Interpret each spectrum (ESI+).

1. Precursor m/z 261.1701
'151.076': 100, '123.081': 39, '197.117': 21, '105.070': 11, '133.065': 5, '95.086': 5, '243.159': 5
Ion C13H25O5+, likely [M+H]+ of C13H24O5; structure open. Some main peaks are unassigned, so the spectrum may be mixed. It comes off at 3.8 min.

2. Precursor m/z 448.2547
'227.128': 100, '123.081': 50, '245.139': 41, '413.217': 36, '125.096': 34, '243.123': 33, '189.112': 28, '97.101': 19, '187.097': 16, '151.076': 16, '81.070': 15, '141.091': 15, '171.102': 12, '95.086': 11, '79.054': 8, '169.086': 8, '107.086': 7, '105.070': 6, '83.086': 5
Tentative composition C21H38NO9+. It comes off at 3.8 min.
Peak assignments: 413.217 = C21H33O8+ (loss of H2O + NH3); 245.139 = C12H21O5+; 243.123 = C12H19O5+; 227.128 = C12H19O4+; 189.112 = C9H17O4+; 187.097 = C9H15O4+; 171.102 = C9H15O3+; 169.086 = C9H13O3+; 151.076 = C9H11O2+; 141.091 = C8H13O2+; 125.096 = C8H13O+; 107.086 = C8H11+; 105.070 = C8H9+; 97.101 = C7H13+; 95.086 = C7H11+; 83.086 = C6H11+; 81.070 = C6H9+; 79.054 = C6H7+

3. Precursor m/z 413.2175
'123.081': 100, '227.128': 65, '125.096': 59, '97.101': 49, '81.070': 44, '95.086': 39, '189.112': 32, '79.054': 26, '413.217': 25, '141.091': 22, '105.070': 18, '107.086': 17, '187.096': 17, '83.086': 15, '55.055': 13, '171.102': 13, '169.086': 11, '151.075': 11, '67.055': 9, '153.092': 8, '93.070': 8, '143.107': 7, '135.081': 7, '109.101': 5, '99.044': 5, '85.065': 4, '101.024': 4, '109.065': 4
Tentative composition C21H33O8+. This ion alone may not settle the call. It comes off at 3.8 min.
Peak assignments: 413.217 = precursor; 227.128 = C12H19O4+; 189.112 = C9H17O4+; 187.096 = C9H15O4+; 171.102 = C9H15O3+; 169.086 = C9H13O3+; 153.092 = C9H13O2+; 151.075 = C9H11O2+; 143.107 = C8H15O2+; 141.091 = C8H13O2+; 135.081 = C9H11O+; 125.096 = C8H13O+; 109.101 = C8H13+; 109.065 = C7H9O+; 107.086 = C8H11+; 105.070 = C8H9+; 101.024 = C4H5O3+; 99.044 = C5H7O2+; 97.101 = C7H13+; 95.086 = C7H11+; 93.070 = C7H9+; 85.065 = C5H9O+; 83.086 = C6H11+; 81.070 = C6H9+; 79.054 = C6H7+; 67.055 = C5H7+; 55.055 = C4H7+

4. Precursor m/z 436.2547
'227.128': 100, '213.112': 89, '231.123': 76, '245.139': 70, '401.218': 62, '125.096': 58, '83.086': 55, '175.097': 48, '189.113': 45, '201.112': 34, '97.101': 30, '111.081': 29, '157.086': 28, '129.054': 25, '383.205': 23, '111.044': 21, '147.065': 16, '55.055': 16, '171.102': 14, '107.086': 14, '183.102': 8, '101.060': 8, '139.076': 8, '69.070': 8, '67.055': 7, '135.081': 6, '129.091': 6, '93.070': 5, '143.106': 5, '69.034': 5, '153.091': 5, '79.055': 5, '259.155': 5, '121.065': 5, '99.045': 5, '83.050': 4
Tentative composition C20H38NO9+. It comes off at 3.8 min.
Peak assignments: 401.218 = C20H33O8+ (loss of H2O + NH3); 259.155 = C13H23O5+; 245.139 = C12H21O5+; 231.123 = C11H19O5+; 227.128 = C12H19O4+; 213.112 = C11H17O4+; 201.112 = C10H17O4+; 189.113 = C9H17O4+; 183.102 = C10H15O3+; 175.097 = C8H15O4+; 171.102 = C9H15O3+; 157.086 = C8H13O3+; 153.091 = C9H13O2+; 147.065 = C6H11O4+; 139.076 = C8H11O2+; 135.081 = C9H11O+; 129.091 = C7H13O2+; 129.054 = C6H9O3+; 125.096 = C8H13O+; 121.065 = C8H9O+; 111.081 = C7H11O+; 111.044 = C6H7O2+; 107.086 = C8H11+; 101.060 = C5H9O2+; 99.045 = C5H7O2+; 97.101 = C7H13+; 93.070 = C7H9+; 83.086 = C6H11+; 83.050 = C5H7O+; 79.055 = C6H7+; 69.070 = C5H9+; 69.034 = C4H5O+; 67.055 = C5H7+; 55.055 = C4H7+

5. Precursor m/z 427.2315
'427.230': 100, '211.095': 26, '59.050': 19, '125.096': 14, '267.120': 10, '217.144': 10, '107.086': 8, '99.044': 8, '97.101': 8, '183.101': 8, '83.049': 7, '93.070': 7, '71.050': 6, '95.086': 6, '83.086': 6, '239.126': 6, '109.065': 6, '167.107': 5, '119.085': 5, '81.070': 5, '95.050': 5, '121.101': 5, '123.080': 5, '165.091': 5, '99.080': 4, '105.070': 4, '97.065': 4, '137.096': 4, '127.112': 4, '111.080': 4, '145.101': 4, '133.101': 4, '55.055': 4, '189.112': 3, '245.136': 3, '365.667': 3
Tentative composition C20H36NaO8+. It comes off at 3.8 min.
Peak assignments: 427.230 = precursor; 267.120 = C12H20NaO5+; 245.136 = C10H22NaO5+; 239.126 = C11H20NaO4+; 217.144 = C11H21O4+; 211.095 = C9H16NaO4+; 189.112 = C9H17O4+; 183.101 = C10H15O3+; 167.107 = C10H15O2+; 165.091 = C10H13O2+; 145.101 = C11H13+; 137.096 = C9H13O+; 133.101 = C10H13+; 127.112 = C8H15O+; 125.096 = C8H13O+; 121.101 = C9H13+; 119.085 = C9H11+; 111.080 = C7H11O+; 109.065 = C7H9O+; 107.086 = C8H11+; 105.070 = C8H9+; 99.080 = C6H11O+; 99.044 = C5H7O2+; 97.101 = C7H13+; 97.065 = C6H9O+; 95.086 = C7H11+; 95.050 = C6H7O+; 93.070 = C7H9+; 83.086 = C6H11+; 83.049 = C5H7O+; 81.070 = C6H9+; 71.050 = C4H7O+; 59.050 = C3H7O+; 55.055 = C4H7+

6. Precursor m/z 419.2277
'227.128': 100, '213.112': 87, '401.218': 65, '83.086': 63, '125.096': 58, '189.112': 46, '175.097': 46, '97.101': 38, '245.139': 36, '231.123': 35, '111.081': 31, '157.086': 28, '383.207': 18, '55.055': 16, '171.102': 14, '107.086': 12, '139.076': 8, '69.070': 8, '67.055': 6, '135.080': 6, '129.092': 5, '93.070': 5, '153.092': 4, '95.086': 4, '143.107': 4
Tentative composition C20H35O9+. It comes off at 3.8 min.
Peak assignments: 401.218 = C20H33O8+ (loss of H2O); 383.207 = C20H31O7+ (loss of 2 H2O); 245.139 = C12H21O5+; 231.123 = C11H19O5+; 227.128 = C12H19O4+; 213.112 = C11H17O4+; 189.112 = C9H17O4+; 175.097 = C8H15O4+; 171.102 = C9H15O3+; 157.086 = C8H13O3+; 153.092 = C9H13O2+; 143.107 = C8H15O2+; 139.076 = C8H11O2+; 135.080 = C9H11O+; 129.092 = C7H13O2+; 125.096 = C8H13O+; 111.081 = C7H11O+; 107.086 = C8H11+; 97.101 = C7H13+; 95.086 = C7H11+; 93.070 = C7H9+; 83.086 = C6H11+; 69.070 = C5H9+; 67.055 = C5H7+; 55.055 = C4H7+

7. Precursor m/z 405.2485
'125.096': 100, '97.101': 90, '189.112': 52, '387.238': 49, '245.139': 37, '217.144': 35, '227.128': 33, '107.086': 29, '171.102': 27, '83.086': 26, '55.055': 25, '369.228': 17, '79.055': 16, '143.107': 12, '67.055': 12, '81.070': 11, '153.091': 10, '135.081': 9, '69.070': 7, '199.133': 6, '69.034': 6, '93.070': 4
Tentative composition C20H37O8+. It comes off at 3.8 min.
Peak assignments: 387.238 = C20H35O7+ (loss of H2O); 369.228 = C20H33O6+ (loss of 2 H2O); 245.139 = C12H21O5+; 227.128 = C12H19O4+; 217.144 = C11H21O4+; 199.133 = C11H19O3+; 189.112 = C9H17O4+; 171.102 = C9H15O3+; 153.091 = C9H13O2+; 143.107 = C8H15O2+; 135.081 = C9H11O+; 125.096 = C8H13O+; 107.086 = C8H11+; 97.101 = C7H13+; 93.070 = C7H9+; 83.086 = C6H11+; 81.070 = C6H9+; 79.055 = C6H7+; 69.070 = C5H9+; 69.034 = C4H5O+; 67.055 = C5H7+; 55.055 = C4H7+

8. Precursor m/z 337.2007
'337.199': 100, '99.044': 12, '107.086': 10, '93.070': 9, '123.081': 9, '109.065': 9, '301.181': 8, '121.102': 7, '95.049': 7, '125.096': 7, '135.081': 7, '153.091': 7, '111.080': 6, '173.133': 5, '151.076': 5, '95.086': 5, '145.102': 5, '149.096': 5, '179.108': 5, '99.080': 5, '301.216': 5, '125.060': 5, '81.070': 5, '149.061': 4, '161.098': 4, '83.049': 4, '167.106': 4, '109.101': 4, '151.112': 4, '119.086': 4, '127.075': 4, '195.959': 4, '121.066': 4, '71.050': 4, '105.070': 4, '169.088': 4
Candidate ion formulas, none certain: C19H29O5+, score 0.27. Low-mass fragments fit 173.133 C13H17+, 153.091 C9H13O2+, 151.112 C10H15O+, 151.076 C9H11O2+, 149.096 C10H13O+, 135.081 C9H11O+, 127.075 C7H11O2+, 125.096 C8H13O+, 125.060 C7H9O2+, 121.102 C9H13+, 119.086 C9H11+, 111.080 C7H11O+, 109.101 C8H13+, 109.065 C7H9O+, 107.086 C8H11+, 105.070 C8H9+, 99.080 C6H11O+, 99.044 C5H7O2+, 95.086 C7H11+, 95.049 C6H7O+, 93.070 C7H9+, 83.049 C5H7O+, 81.070 C6H9+, 71.050 C4H7O+. It comes off at 3.9 min.

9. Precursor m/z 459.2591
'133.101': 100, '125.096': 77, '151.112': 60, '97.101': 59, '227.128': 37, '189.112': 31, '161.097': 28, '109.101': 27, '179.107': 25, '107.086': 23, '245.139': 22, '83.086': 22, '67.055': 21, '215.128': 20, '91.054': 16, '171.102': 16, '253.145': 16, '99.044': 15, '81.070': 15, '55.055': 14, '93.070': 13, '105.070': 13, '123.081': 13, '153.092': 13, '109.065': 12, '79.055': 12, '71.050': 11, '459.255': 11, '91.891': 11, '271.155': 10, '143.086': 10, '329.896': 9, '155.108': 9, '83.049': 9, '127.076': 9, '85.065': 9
Tentative composition C23H39O9+. It comes off at 3.9 min.
Peak assignments: 459.255 = precursor; 271.155 = C14H23O5+; 253.145 = C14H21O4+; 245.139 = C12H21O5+; 227.128 = C12H19O4+; 215.128 = C11H19O4+; 189.112 = C9H17O4+; 179.107 = C11H15O2+; 171.102 = C9H15O3+; 161.097 = C11H13O+; 153.092 = C9H13O2+; 151.112 = C10H15O+; 143.086 = C11H11+; 133.101 = C10H13+; 127.076 = C7H11O2+; 125.096 = C8H13O+; 109.101 = C8H13+; 109.065 = C7H9O+; 107.086 = C8H11+; 105.070 = C8H9+; 99.044 = C5H7O2+; 97.101 = C7H13+; 93.070 = C7H9+; 91.054 = C7H7+; 85.065 = C5H9O+; 83.086 = C6H11+; 83.049 = C5H7O+; 81.070 = C6H9+; 79.055 = C6H7+; 71.050 = C4H7O+; 67.055 = C5H7+; 55.055 = C4H7+

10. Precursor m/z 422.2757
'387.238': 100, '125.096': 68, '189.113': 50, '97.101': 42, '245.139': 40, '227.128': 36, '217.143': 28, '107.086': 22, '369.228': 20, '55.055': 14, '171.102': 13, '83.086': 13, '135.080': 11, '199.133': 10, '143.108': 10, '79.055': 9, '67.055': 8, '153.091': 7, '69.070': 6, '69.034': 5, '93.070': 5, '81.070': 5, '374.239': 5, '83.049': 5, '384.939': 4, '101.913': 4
Tentative composition C20H40NO8+. It comes off at 3.9 min.
Peak assignments: 387.238 = C20H35O7+ (loss of H2O + NH3); 369.228 = C20H33O6+ (loss of 2 H2O + NH3); 245.139 = C12H21O5+; 227.128 = C12H19O4+; 217.143 = C11H21O4+; 199.133 = C11H19O3+; 189.113 = C9H17O4+; 171.102 = C9H15O3+; 153.091 = C9H13O2+; 143.108 = C8H15O2+; 135.080 = C9H11O+; 125.096 = C8H13O+; 107.086 = C8H11+; 97.101 = C7H13+; 93.070 = C7H9+; 83.086 = C6H11+; 83.049 = C5H7O+; 81.070 = C6H9+; 79.055 = C6H7+; 69.070 = C5H9+; 69.034 = C4H5O+; 67.055 = C5H7+; 55.055 = C4H7+

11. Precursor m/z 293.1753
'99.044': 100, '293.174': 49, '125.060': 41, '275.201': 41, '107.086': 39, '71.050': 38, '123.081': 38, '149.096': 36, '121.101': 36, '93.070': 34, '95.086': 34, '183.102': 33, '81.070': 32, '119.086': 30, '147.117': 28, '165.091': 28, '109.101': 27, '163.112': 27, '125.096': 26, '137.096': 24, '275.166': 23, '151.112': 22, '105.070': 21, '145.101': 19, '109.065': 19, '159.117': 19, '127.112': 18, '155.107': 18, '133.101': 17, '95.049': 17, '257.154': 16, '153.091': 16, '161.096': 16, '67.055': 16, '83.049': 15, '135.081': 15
Ion formula C17H25O4+; adduct and structure open. This scan alone may not settle the call. It comes off at 3.9 min.
Peak assignments: 293.174 = precursor; 257.154 = C17H21O2+ (loss of 2 H2O); 183.102 = C10H15O3+; 165.091 = C10H13O2+; 163.112 = C11H15O+; 161.096 = C11H13O+; 159.117 = C12H15+; 155.107 = C9H15O2+; 153.091 = C9H13O2+; 151.112 = C10H15O+; 149.096 = C10H13O+; 147.117 = C11H15+; 145.101 = C11H13+; 137.096 = C9H13O+; 135.081 = C9H11O+; 133.101 = C10H13+; 127.112 = C8H15O+; 125.096 = C8H13O+; 125.060 = C7H9O2+; 121.101 = C9H13+; 119.086 = C9H11+; 109.101 = C8H13+; 109.065 = C7H9O+; 107.086 = C8H11+; 105.070 = C8H9+; 99.044 = C5H7O2+; 95.086 = C7H11+; 95.049 = C6H7O+; 93.070 = C7H9+; 83.049 = C5H7O+; 81.070 = C6H9+; 71.050 = C4H7O+; 67.055 = C5H7+

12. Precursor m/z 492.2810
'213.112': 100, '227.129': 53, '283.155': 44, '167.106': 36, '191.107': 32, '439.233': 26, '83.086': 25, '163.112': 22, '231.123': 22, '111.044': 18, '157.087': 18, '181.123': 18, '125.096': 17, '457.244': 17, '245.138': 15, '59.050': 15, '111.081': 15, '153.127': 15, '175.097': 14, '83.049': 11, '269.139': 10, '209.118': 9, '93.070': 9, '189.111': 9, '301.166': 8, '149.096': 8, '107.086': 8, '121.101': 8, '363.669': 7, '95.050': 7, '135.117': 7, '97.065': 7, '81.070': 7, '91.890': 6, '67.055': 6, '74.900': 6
Tentative composition C23H42NO10+. It comes off at 3.9 min.
Peak assignments: 457.244 = C23H37O9+ (loss of H2O + NH3); 439.233 = C23H35O8+ (loss of 2 H2O + NH3); 283.155 = C15H23O5+; 269.139 = C14H21O5+; 245.138 = C12H21O5+; 231.123 = C11H19O5+; 227.129 = C12H19O4+; 213.112 = C11H17O4+; 209.118 = C12H17O3+; 191.107 = C12H15O2+; 181.123 = C11H17O2+; 175.097 = C8H15O4+; 167.106 = C10H15O2+; 163.112 = C11H15O+; 157.087 = C8H13O3+; 153.127 = C10H17O+; 149.096 = C10H13O+; 135.117 = C10H15+; 125.096 = C8H13O+; 121.101 = C9H13+; 111.081 = C7H11O+; 111.044 = C6H7O2+; 107.086 = C8H11+; 97.065 = C6H9O+; 95.050 = C6H7O+; 93.070 = C7H9+; 83.086 = C6H11+; 83.049 = C5H7O+; 81.070 = C6H9+; 67.055 = C5H7+; 59.050 = C3H7O+

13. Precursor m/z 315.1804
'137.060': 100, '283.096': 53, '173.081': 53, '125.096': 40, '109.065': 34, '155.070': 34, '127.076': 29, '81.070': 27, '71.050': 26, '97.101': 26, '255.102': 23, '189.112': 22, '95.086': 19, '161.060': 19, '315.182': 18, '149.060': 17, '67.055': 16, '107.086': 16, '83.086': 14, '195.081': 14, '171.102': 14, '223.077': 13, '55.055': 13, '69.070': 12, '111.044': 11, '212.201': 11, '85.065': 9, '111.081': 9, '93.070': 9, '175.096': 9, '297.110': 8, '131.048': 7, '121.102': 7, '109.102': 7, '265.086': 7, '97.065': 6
Tentative composition C16H27O6+. It comes off at 3.9 min.
Peak assignments: 315.182 = precursor; 189.112 = C9H17O4+; 175.096 = C8H15O4+; 173.081 = C8H13O4+; 171.102 = C9H15O3+; 161.060 = C10H9O2+; 155.070 = C8H11O3+; 149.060 = C9H9O2+; 137.060 = C8H9O2+; 127.076 = C7H11O2+; 125.096 = C8H13O+; 121.102 = C9H13+; 111.081 = C7H11O+; 111.044 = C6H7O2+; 109.102 = C8H13+; 109.065 = C7H9O+; 107.086 = C8H11+; 97.101 = C7H13+; 97.065 = C6H9O+; 95.086 = C7H11+; 93.070 = C7H9+; 85.065 = C5H9O+; 83.086 = C6H11+; 81.070 = C6H9+; 71.050 = C4H7O+; 69.070 = C5H9+; 67.055 = C5H7+; 55.055 = C4H7+

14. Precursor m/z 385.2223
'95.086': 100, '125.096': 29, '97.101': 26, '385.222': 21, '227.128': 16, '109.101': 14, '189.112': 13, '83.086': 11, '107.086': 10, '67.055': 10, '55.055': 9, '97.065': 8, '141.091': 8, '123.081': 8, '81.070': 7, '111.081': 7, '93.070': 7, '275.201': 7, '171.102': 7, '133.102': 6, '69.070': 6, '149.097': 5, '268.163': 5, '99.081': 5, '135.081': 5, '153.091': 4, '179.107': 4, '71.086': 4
Ion C20H33O7+, likely [M+H]+ of C20H32O7; structure open. This scan alone may not settle the call. It comes off at 3.9 min.
Peak assignments: 385.222 = precursor; 275.201 = C18H27O2+; 227.128 = C12H19O4+; 189.112 = C9H17O4+; 179.107 = C11H15O2+; 171.102 = C9H15O3+; 153.091 = C9H13O2+; 149.097 = C10H13O+; 141.091 = C8H13O2+; 135.081 = C9H11O+; 133.102 = C10H13+; 125.096 = C8H13O+; 111.081 = C7H11O+; 109.101 = C8H13+; 107.086 = C8H11+; 99.081 = C6H11O+; 97.101 = C7H13+; 97.065 = C6H9O+; 95.086 = C7H11+; 93.070 = C7H9+; 83.086 = C6H11+; 81.070 = C6H9+; 71.086 = C5H11+; 69.070 = C5H9+; 67.055 = C5H7+; 55.055 = C4H7+

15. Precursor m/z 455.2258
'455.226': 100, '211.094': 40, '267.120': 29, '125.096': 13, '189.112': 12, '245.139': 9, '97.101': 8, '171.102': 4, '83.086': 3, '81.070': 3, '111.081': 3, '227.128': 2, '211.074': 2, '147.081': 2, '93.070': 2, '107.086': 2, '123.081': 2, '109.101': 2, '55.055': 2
Tentative composition C21H36NaO9+. It comes off at 4.0 min.
Peak assignments: 455.226 = precursor; 267.120 = C12H20NaO5+; 245.139 = C12H21O5+; 227.128 = C12H19O4+; 211.094 = C9H16NaO4+; 189.112 = C9H17O4+; 171.102 = C9H15O3+; 147.081 = C10H11O+; 125.096 = C8H13O+; 111.081 = C7H11O+; 109.101 = C8H13+; 107.086 = C8H11+; 97.101 = C7H13+; 93.070 = C7H9+; 83.086 = C6H11+; 81.070 = C6H9+; 55.055 = C4H7+

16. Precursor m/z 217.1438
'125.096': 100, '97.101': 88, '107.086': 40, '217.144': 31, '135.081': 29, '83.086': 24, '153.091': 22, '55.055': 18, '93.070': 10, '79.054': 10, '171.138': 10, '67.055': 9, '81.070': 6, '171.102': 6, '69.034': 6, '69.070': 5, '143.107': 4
Tentatively azelaic acid monoethyl ester, CCOC(=O)CCCCCCCC(=O)O or a related isomer (C11H20O4, [M+H]+). It comes off at 4.0 min.
Peak assignments: 217.144 = precursor; 171.138 = C10H19O2+ (loss of CH2O2); 171.102 = C9H15O3+ (loss of C2H6O); 153.091 = C9H13O2+ (loss of C2H8O2); 143.107 = C8H15O2+ (loss of C3H6O2); 135.081 = C9H11O+ (loss of C2H10O3); 125.096 = C8H13O+ (loss of C3H8O3); 107.086 = C8H11+; 97.101 = C7H13+; 93.070 = C7H9+; 83.086 = C6H11+; 81.070 = C6H9+; 79.054 = C6H7+; 69.070 = C5H9+; 69.034 = C4H5O+; 67.055 = C5H7+; 55.055 = C4H7+
Chance of each structure for C11H20O4 [M+H]+: azelaic acid monoethyl ester, CCOC(=O)CCCCCCCC(=O)O: 0.47; Undecanedioic acid, O=C(O)CCCCCCCCCC(=O)O: 0.03; other: 0.50

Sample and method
Organism or sample type: Homo sapiens
MS platform: Q Exactive
Material: skin swab
Dataset: Pharm vs Control Skin study
